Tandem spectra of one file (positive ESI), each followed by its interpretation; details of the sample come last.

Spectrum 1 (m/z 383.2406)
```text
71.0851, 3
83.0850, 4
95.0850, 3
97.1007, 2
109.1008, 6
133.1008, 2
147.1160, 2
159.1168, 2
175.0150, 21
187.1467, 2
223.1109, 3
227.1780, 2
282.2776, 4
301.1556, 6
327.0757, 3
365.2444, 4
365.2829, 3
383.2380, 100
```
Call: Fragments with one fitting formula: 147.1160 C11H15+, 133.1008 C10H13+, 109.1008 C8H13+, 97.1007 C7H13+, 95.0850 C7H11+, 83.0850 C6H11+, 71.0851 C5H11+. Elutes at 10.3 min.

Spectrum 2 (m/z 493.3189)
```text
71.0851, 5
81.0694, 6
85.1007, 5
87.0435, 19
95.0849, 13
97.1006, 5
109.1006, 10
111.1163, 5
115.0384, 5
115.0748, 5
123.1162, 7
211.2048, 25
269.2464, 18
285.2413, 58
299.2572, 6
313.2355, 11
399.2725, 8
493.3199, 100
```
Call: Ranked ion formulas (unconfirmed): C25H49O7S+ (97% of fragment height); C27H46N2O4P+ (92% of fragment height). Top candidate: [M+H]+ of C25H48O7S. If C25H49O7S+: fragments: 399.2725 C22H39O6+, 313.2355 C18H33O4+, 299.2572 C18H35O3+, 285.2413 C17H33O3+, 269.2464 C17H33O2+, 211.2048 C14H27O+, 123.1162 C9H15+, 115.0748 C6H11O2+, 115.0384 C5H7O3+, 111.1163 C8H15+, 109.1006 C8H13+, 97.1006 C7H13+, 95.0849 C7H11+, 87.0435 C4H7O2+, 85.1007 C6H13+, 81.0694 C6H9+, 71.0851 C5H11+. Elutes at 8.9 min.

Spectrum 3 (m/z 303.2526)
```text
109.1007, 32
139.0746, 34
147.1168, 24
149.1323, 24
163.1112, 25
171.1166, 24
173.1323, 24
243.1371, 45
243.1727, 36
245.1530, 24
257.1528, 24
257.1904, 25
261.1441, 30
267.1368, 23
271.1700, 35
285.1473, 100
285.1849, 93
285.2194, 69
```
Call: Best ion formula, uncertain: C17H35O4+. This ion alone may not settle the call. Elutes at 9.1 min.

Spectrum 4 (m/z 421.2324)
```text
81.0700, 3 C6H9+
95.0853, 4 C7H11+
109.1004, 4 C8H13+
121.1008, 3 C9H13+
123.1166, 3 C9H15+
133.1007, 3 C10H13+
135.1168, 4 C10H15+
146.9812, 30 C2H5NaO4P+
173.0959, 3 C12H13O+
183.1164, 3 C14H15+
203.0439, 10 C6H13NaO4P+
221.0542, 15 C6H15NaO5P+
227.1991, 4 C14H27O2+ loss of C4H12NaO5P
321.1427, 65 C12H27NaO6P+ loss of C6H12O
341.2655, 17 C18H38NaO4+ loss of HPO3
403.2601, 7
403.3038, 5
421.2308, 100 C18H39NaO7P+ precursor
```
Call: [M+Na]+ of C18H39O7P; probably Tri(butoxyethyl)phosphate, CCCCOCCOP(=O)(OCCOCCCC)OCCOCCCC or a near isomer. Elutes at 9.6 min.
Ranked candidates for C18H39O7P [M+Na]+: Tri(butoxyethyl)phosphate, CCCCOCCOP(=O)(OCCOCCCC)OCCOCCCC: 0.46 | tris(6-hydroxyhexyl) phosphate, O=P(OCCCCCCO)(OCCCCCCO)OCCCCCCO: 0.21 | tris[2-(2-methylpropoxy)ethyl] phosphate, CC(C)COCCOP(=O)(OCCOCC(C)C)OCCOCC(C)C: 0.07 | other: 0.26

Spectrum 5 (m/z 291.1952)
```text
249.1843, 100 C16H25O2+ loss of C2H2O
250.1875, 12
291.1948, 60 C18H27O3+ precursor
```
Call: Likely Octinoxate, CCCCC(CC)COC(=O)C=Cc1ccc(OC)cc1 (C18H26O3, [M+H]+). This scan alone may not settle the call. Elutes at 9.1 min.
Ranked candidates for C18H26O3 [M+H]+: Octinoxate, CCCCC(CC)COC(=O)C=Cc1ccc(OC)cc1: 0.83 | COc1cc(C)c(OC(C)=O)c2c1C(C)CCC2C(C)C: 0.04 | other: 0.13

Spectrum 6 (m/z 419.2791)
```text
97.1007, 2 C7H13+
125.0956, 3 C8H13O+
137.0957, 2 C9H13O+
181.1218, 21 C11H17O2+
182.1252, 2
191.1061, 2 C12H15O2+
193.1581, 2 C13H21O+
209.1167, 38 C12H17O3+
210.1200, 4
211.1686, 4 C13H23O2+
221.1531, 1
239.1633, 1
265.1426, 2 C15H21O4+ loss of C10H18O
295.1896, 1
321.1688, 9 C18H25O5+ loss of C7H14
322.1719, 2
419.2782, 100 C25H39O5+ precursor
```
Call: [M+H]+ of C25H38O5; probably smenopyrone, CCc1oc(C(C)C(O)C(C)C2=C(C)C(=O)C(C)C(C(C)CC)O2)c(C)c(=O)c1C or a near isomer. Elutes at 9.0 min.
Ranked candidates for C25H38O5 [M+H]+: smenopyrone, CCc1oc(C(C)C(O)C(C)C2=C(C)C(=O)C(C)C(C(C)CC)O2)c(C)c(=O)c1C: 0.39 | other: 0.61

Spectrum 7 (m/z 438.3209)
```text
95.0849, 49 C7H11+
147.1158, 62 C11H15+
153.1268, 67 C10H17O+
161.1315, 34 C12H17+
163.1473, 47 C12H19+
221.1514, 31
227.8604, 30
229.1947, 29 C17H25+
283.2408, 43
301.2508, 39 C21H33O+ loss of C4H11NO4
318.2766, 73
343.2608, 100
360.2864, 53
361.2729, 71 C23H37O3+ loss of C2H7NO2
378.2968, 81
382.2074, 54
402.2978, 86 C25H40NO3+ loss of 2 H2O
420.3042, 53
```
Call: Composition C25H44NO5+; not identified further. Elutes at 10.0 min.

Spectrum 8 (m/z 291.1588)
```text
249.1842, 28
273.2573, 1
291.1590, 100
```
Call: Best ion formula, uncertain: C17H23O4+. This scan alone may not settle the call. Elutes at 9.6 min.

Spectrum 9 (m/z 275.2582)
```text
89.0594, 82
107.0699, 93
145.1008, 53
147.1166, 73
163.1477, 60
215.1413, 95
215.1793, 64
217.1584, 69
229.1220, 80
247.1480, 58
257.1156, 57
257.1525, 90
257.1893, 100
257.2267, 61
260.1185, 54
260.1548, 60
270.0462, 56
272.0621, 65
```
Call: Composition C16H35O3+; not identified further. This scan alone may not settle the call. Elutes at 10.2 min.

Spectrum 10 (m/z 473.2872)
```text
81.0700, 1 C6H9+
83.0850, 2 C6H11+
95.0854, 1 C7H11+
97.1011, 1 C7H13+
107.0851, 2 C8H11+
109.1008, 2 C8H13+
121.1006, 2 C9H13+
123.1170, 2 C9H15+
135.1169, 2 C10H15+
147.1173, 1
149.0962, 1 C10H13O+
149.1324, 2 C11H17+
159.1169, 2 C12H15+
173.1328, 2 C13H17+
315.2304, 1 C21H31O2+ loss of C5H11NaO4
437.3409, 1
455.3572, 5
473.2849, 100 C26H42NaO6+ precursor
```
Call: Ion C26H42NaO6+, likely [M+Na]+ of C26H42O6; structure open. Elutes at 10.0 min.

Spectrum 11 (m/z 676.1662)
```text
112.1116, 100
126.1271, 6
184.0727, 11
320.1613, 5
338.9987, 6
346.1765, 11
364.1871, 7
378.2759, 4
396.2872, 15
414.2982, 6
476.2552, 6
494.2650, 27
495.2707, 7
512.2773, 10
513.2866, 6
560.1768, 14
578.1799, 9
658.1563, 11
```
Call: Fragments with one fitting formula: 126.1271 C8H16N+, 112.1116 C7H14N+. Elutes at 9.0 min.

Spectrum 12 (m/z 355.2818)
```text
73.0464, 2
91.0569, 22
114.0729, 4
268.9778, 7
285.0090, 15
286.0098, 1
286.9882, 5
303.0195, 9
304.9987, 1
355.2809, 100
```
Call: Composition C19H40NaO4+; not identified further. This ion alone may not settle the call. Elutes at 10.2 min.

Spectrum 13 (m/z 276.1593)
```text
202.1220, 1 C13H16NO+ loss of C3H6O2
220.0960, 1 C12H14NO3+ loss of C4H8
276.1585, 100 C16H22NO3+ precursor
```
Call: Ion C16H22NO3+, likely [M+H]+ of C16H21NO3; structure open. Elutes at 9.2 min.

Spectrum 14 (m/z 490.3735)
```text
104.1065, 51 C5H14NO+
105.1096, 3
132.1014, 15 C6H14NO2+
490.3722, 100 C26H52NO7+ precursor
```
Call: [M+H]+ of C26H51NO7; probably LDGCC 16:0, CCCCCCCCCCCCCCCC(=O)OCC(O)COC(OCC[N+](C)(C)C)C(=O)[O-] or a near isomer. Elutes at 9.2 min.
Ranked candidates for C26H51NO7 [M+H]+: LDGCC 16:0, CCCCCCCCCCCCCCCC(=O)OCC(O)COC(OCC[N+](C)(C)C)C(=O)[O-]: 0.84 | other: 0.16

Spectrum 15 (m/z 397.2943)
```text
71.0851, 30 C5H11+
85.1006, 22 C6H13+
89.0592, 71
109.1005, 10 C8H13+
121.0642, 100 C8H9O+
133.0854, 44
147.0797, 16 C10H11O+
149.0952, 17 C10H13O+
163.1107, 10 C11H15O+
165.0904, 80 C10H13O2+
171.0623, 15
209.1164, 16 C12H17O3+ loss of C11H24O2
247.2043, 20 C17H27O+ loss of C6H14O4
271.1526, 30 C14H23O5+ loss of C9H18
291.2318, 17
379.2672, 20
379.3014, 21
397.2925, 97 C23H41O5+ precursor
```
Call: [M+H]+ of C23H40O5; a weak lead is nonoxynol 4, CCCCCCCCCc1ccc(OCCOCCOCCOCCO)cc1 or something close to it. Elutes at 10.0 min.
Ranked candidates for C23H40O5 [M+H]+: CCCCCCC(C)(C)c1ccc(OCCOCCOCCOCCO)cc1: 0.17 | nonoxynol 4, CCCCCCCCCc1ccc(OCCOCCOCCOCCO)cc1: 0.15 | other: 0.68

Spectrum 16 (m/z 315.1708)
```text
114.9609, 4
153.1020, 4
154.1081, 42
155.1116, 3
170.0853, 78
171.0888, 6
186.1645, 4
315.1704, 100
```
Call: Fragments with one fitting formula: 154.1081 C6H12N5+, 153.1020 C8H13N2O+. Elutes at 9.3 min.

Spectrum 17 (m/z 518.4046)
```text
104.1065, 44 C5H14NO+
105.1097, 1
132.1015, 13 C6H14NO2+
518.4034, 100 C28H56NO7+ precursor
```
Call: [M+H]+ of C28H55NO7; a weak lead is LDGCC 18:0, CCCCCCCCCCCCCCCCCC(=O)OCC(O)COC(OCC[N+](C)(C)C)C(=O)[O-] or something close to it. Elutes at 9.6 min.
Ranked candidates for C28H55NO7 [M+H]+: LDGCC 18:0, CCCCCCCCCCCCCCCCCC(=O)OCC(O)COC(OCC[N+](C)(C)C)C(=O)[O-]: 0.63 | other: 0.37

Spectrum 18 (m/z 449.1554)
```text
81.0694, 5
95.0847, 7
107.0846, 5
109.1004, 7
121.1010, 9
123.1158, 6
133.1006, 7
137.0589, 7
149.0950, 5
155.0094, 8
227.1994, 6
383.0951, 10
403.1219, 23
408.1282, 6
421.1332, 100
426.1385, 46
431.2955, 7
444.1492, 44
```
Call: Fragments with one fitting formula: 133.1006 C10H13+, 121.1010 C9H13+, 109.1004 C8H13+, 95.0847 C7H11+, 81.0694 C6H9+. Elutes at 9.7 min.

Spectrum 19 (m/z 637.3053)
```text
147.1160, 6 C11H15+
184.0725, 3
239.0448, 7
295.1065, 5 C8H25O7P2+
337.0224, 28 C11H15O8P2+
393.0846, 45 C15H23O8P2+
469.1151, 13 C21H27O8P2+ loss of C12H24
525.1780, 70 C25H35O8P2+ loss of C8H16
581.2404, 100 C29H43O8P2+ loss of C4H8
```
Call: Tentatively CC(C)(C)c1ccc(OP2(=O)OCC3(CO2)COP(=O)(Oc2ccc(C(C)(C)C)cc2C(C)(C)C)OC3)c(C(C)(C)C)c1 (C33H50O8P2, [M+H]+). This scan alone may not settle the call. Elutes at 10.5 min.
Ranked candidates for C33H50O8P2 [M+H]+: CC(C)(C)c1ccc(OP2(=O)OCC3(CO2)COP(=O)(Oc2ccc(C(C)(C)C)cc2C(C)(C)C)OC3)c(C(C)(C)C)c1: 0.60 | other: 0.40

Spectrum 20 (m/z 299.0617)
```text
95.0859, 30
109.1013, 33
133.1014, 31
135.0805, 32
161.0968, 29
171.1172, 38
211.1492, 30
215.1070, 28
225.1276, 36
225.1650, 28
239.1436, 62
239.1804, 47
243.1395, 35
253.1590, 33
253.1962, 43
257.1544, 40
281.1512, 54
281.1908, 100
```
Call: No annotation. Elutes at 9.7 min.

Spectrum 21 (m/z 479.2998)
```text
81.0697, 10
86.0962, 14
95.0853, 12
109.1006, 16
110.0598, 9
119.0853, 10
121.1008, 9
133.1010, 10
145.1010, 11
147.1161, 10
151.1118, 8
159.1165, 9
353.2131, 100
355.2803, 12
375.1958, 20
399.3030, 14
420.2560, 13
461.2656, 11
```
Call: Fragments with one fitting formula: 159.1165 C12H15+, 147.1161 C11H15+, 145.1010 C11H13+, 133.1010 C10H13+, 121.1008 C9H13+, 119.0853 C9H11+, 110.0598 C6H8NO+, 109.1006 C8H13+, 95.0853 C7H11+, 86.0962 C5H12N+, 81.0697 C6H9+. Elutes at 9.4 min.

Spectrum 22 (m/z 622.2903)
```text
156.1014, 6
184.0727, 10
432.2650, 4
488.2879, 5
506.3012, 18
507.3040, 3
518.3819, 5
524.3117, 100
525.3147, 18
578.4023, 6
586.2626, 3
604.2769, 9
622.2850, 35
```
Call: Losses from the precursor: H3PO4 to 524.3117. Fragments with one fitting formula: 156.1014 C8H14NO2+. Elutes at 9.3 min.

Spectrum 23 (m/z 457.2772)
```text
50.9200, 1
231.0833, 6 C8H16NaO6+
275.1096, 10 C10H20NaO7+ loss of C12H22O
276.1129, 1
399.2706, 1 C20H40NaO6+ loss of C2H2O2
457.2756, 100 C22H42NaO8+ precursor
```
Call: [M+Na]+ of C22H42O8; a weak lead is CCCCCCCCCCCC(=O)OCCOCCOCCOCCOCC(=O)O or something close to it. Elutes at 9.8 min.
Ranked candidates for C22H42O8 [M+Na]+: CCCCCCCCCCCC(=O)OCCOCCOCCOCCOCC(=O)O: 0.69 | other: 0.31

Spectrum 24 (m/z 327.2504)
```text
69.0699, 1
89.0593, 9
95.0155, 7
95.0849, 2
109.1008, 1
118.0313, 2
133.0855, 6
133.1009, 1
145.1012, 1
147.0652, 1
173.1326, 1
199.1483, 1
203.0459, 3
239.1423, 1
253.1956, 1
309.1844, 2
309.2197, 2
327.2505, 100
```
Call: Composition C17H36NaO4+; not identified further. This ion alone may not settle the call. Elutes at 9.9 min.

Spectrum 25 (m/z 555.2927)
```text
71.0851, 3
81.0694, 6 C6H9+
83.0848, 5 C6H11+
85.1004, 5 C6H13+
95.0850, 10 C7H11+
97.1002, 4 C7H13+
98.9835, 9 H4O4P+
109.1004, 8 C8H13+
123.1159, 5 C9H15+
135.1158, 3
155.0098, 100 C3H8O5P+
171.1159, 4
227.1420, 3
238.9907, 5
239.2357, 6 C16H31O+
313.2726, 57 C19H37O3+
317.0607, 5
523.2763, 3
```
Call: Likely the lipid LPI 16:0 (C25H49O12P, [M+H-H2O]+). Elutes at 9.5 min.

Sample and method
Source given for the study: environmental samples
MS platform: LTQ Orbitrap Elite
Study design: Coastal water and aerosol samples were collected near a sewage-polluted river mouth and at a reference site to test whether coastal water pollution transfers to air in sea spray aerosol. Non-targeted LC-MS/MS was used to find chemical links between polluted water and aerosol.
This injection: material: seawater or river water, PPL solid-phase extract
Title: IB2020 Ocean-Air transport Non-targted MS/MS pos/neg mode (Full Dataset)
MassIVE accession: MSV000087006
